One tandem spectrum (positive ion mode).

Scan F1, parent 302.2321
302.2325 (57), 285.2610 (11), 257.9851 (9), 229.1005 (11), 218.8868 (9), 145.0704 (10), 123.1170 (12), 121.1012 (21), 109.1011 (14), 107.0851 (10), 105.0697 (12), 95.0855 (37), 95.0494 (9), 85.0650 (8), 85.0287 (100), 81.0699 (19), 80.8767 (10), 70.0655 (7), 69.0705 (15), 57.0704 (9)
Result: Assigned ions: 121.1012 C9H13+, 95.0855 C7H11+, 85.0287 C4H5O2+, 81.0699 C6H9+. Ion formula probably C16H32NO4+. Estimated probability 0.74. Elutes at 5.3 min.

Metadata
Organism or sample type: Homo sapiens
MS platform: Q Exactive
Clinical group: healthy
Material: urine
Extract: methanol
Method: C18 positive ESI, Q Exactive
Study: Amerindians UrbanizationGradient
Tags: feces, urine, skin, urban
